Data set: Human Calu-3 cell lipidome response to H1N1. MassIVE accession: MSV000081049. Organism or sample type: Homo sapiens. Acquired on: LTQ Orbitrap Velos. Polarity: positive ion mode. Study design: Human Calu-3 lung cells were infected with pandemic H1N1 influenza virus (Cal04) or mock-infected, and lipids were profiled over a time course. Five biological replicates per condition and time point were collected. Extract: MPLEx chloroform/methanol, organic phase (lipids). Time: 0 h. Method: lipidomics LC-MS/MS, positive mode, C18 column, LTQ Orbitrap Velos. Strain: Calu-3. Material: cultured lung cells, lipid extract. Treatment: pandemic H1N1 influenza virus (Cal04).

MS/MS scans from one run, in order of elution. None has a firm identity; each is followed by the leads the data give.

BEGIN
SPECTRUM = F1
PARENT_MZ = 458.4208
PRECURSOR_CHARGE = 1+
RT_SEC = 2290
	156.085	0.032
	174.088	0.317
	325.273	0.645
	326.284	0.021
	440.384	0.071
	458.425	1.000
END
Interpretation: Candidate ion formulas, none certain: C27H56NO4+, score 0.12.

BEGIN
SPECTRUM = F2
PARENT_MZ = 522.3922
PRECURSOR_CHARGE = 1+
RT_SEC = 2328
	155.010	0.046 C3H8O5P+
	350.378	1.000 C24H48N+
	368.388	0.399 C24H50NO+
	448.354	0.115 C24H51NO4P+
	504.380	0.190 C27H55NO5P+
	522.391	0.185 C27H57NO6P+ precursor
END
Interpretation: Tentatively the lipid LPE O-22:1 (C27H56NO6P, [M+H]+). Estimated probability 0.91.

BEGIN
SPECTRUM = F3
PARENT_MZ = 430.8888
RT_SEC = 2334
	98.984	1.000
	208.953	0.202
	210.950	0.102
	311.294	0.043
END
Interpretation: Likely inorganic or metal-containing ion. Estimated probability 0.80.

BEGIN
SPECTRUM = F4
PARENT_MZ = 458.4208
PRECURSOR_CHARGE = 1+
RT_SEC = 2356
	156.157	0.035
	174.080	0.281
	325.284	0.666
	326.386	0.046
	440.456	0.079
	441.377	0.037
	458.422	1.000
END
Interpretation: The ion is C27H56NO4+. A better scan would help confirm this.

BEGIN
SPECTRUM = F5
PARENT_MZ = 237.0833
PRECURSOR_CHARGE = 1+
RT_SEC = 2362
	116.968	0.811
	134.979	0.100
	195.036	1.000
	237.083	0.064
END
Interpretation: Likely calcium adduct ion: CaC8H21O3S+. Estimated probability 0.93.

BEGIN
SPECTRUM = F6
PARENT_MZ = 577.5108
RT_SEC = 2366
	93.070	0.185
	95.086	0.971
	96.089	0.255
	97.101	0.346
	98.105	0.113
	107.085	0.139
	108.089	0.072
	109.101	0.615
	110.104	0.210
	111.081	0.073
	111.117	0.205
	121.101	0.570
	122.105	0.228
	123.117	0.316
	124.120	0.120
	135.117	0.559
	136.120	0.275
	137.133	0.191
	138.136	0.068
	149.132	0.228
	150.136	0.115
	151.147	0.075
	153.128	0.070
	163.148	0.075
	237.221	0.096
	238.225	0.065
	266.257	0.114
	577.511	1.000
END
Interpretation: Fragments with one fitting formula: 163.148 C12H19+, 153.128 C10H17O+, 149.132 C11H17+, 137.133 C10H17+, 135.117 C10H15+, 123.117 C9H15+, 121.101 C9H13+, 111.117 C8H15+, 111.081 C7H11O+, 109.101 C8H13+, 107.085 C8H11+, 97.101 C7H13+, 95.086 C7H11+, 93.070 C7H9+.

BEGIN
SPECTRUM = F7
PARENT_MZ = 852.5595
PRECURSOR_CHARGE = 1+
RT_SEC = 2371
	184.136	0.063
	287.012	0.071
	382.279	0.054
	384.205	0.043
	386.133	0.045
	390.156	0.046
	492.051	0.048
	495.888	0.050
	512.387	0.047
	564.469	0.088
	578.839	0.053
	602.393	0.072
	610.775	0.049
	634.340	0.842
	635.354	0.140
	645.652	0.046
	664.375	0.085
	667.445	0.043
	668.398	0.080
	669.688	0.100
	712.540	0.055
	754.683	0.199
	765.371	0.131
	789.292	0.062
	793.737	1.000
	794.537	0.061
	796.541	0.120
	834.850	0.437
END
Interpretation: Tentative composition C43H83NO13P+.

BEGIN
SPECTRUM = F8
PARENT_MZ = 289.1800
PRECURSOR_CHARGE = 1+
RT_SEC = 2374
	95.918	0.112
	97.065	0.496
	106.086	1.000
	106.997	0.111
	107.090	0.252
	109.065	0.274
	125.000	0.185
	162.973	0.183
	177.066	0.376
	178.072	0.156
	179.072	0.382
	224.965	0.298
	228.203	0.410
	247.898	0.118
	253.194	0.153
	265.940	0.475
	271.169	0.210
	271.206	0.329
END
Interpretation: Precursor loses H2O to 271.169. Fragments with one fitting formula: 109.065 C7H9O+, 97.065 C6H9O+.

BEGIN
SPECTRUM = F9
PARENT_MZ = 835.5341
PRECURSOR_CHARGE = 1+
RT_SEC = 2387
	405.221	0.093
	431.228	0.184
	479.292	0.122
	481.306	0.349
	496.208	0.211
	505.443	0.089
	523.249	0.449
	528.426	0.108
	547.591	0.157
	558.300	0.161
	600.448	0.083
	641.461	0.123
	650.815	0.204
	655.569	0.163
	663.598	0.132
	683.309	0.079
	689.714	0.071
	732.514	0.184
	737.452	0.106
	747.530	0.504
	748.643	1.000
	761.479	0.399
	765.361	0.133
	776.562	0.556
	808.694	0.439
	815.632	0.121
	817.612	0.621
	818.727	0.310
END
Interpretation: Tentative composition C48H76NaO10+.

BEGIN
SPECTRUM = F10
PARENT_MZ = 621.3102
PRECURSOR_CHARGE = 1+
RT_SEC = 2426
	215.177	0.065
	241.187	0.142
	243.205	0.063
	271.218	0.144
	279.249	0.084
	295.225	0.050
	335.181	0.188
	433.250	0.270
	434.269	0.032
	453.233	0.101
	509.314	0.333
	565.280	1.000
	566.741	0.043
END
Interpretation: The ion is C33H51O7P2+. A better scan would help confirm this.

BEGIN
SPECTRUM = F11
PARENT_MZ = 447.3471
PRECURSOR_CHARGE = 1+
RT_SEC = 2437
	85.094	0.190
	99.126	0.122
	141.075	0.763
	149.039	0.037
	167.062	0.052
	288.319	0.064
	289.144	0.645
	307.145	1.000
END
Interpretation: Tentative composition C28H47O4+. Much of the strong signal is not assigned to this ion.

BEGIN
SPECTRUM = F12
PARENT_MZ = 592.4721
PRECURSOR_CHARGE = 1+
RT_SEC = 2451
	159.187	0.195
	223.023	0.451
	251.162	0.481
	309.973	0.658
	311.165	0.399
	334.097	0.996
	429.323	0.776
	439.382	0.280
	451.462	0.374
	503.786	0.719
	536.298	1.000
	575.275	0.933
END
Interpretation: Tentative composition C32H67NO6P+. A better scan would help confirm this.

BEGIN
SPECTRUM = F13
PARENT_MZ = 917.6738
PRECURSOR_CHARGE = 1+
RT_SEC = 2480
	286.972	0.117
	355.368	0.060 C22H47N2O+
	424.186	0.043
	469.355	0.345 C26H50N2O3P+
	470.414	1.000
	471.351	0.376
	495.607	0.048
	531.513	0.043 C36H67O2+
	632.442	0.053 C37H63NO5P+
	656.215	0.041
	657.417	0.072
	675.518	0.052
	697.416	0.112
	737.468	0.066
	782.458	0.075
	785.424	0.074
	797.586	0.064 C49H82O6P+
	830.631	0.071
	832.719	0.068
	857.401	0.156
	858.675	0.098 C52H93NO6P+
	859.750	0.080
	861.502	0.042
	873.153	0.078
	879.576	0.060
	881.550	0.327
	899.503	0.235
	900.230	0.286
END
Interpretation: Tentative composition C53H94N2O8P+. Estimated probability 0.55.

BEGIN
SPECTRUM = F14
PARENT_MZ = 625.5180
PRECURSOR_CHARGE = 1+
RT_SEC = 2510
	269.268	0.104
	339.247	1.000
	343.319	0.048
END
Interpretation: The ion is C41H69O4+. A better scan would help confirm this. Much of the strong signal is not assigned to this ion.

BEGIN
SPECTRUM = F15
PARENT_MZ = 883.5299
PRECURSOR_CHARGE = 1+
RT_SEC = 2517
	283.031	0.652
	479.207	0.032
	556.360	0.043
	559.234	0.033
	601.576	0.262 C37H77O5+
	623.575	1.000
	641.756	0.086
	647.389	0.031
	821.058	0.033
	823.318	0.065
	840.075	0.036
	865.740	0.091
	874.383	0.049
END
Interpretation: Ion C45H81NaO13P+, likely [M+Na]+ of C45H81O13P; structure open. A better scan would help confirm this. Estimated probability 0.79.

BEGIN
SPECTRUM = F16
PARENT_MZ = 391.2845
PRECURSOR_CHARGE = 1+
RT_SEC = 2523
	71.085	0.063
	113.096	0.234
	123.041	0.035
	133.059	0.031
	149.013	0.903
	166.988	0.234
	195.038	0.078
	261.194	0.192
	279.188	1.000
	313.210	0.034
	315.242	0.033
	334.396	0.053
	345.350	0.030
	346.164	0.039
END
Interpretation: Tentative composition C24H39O4+. Much of the strong signal is not assigned to this ion.

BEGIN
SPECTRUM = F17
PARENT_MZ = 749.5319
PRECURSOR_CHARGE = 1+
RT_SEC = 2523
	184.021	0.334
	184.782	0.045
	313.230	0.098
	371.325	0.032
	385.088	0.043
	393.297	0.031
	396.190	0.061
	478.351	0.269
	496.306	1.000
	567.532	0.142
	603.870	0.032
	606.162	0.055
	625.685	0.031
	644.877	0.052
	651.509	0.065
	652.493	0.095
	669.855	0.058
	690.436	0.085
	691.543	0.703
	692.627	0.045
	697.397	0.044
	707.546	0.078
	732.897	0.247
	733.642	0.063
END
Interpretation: Tentative composition C40H78O10P+. A better scan would help confirm this. Much of the strong signal is not assigned to this ion.

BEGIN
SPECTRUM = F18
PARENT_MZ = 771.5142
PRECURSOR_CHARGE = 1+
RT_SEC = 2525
	95.086	0.069 C7H11+
	97.101	0.035
	109.101	0.060 C8H13+
	120.966	0.600
	121.101	0.035
	135.117	0.032
	184.073	0.252 C9H12O4+•
	185.076	0.036
	195.002	0.126 C3H9NaO6P+
	257.247	0.054 C16H33O2+
	313.273	1.000 C19H37O3+
	335.256	0.035
	339.289	0.938 C21H39O3+
	361.271	0.060 C21H38NaO3+
	433.232	0.147 C19H39NaO7P+
	459.248	0.121 C21H41NaO7P+
END
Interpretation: Tentative composition C40H77NaO10P+.

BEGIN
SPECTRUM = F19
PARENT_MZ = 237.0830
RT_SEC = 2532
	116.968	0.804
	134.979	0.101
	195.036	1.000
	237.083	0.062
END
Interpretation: Likely calcium adduct ion: CaC8H21O3S+. Estimated probability 0.93.
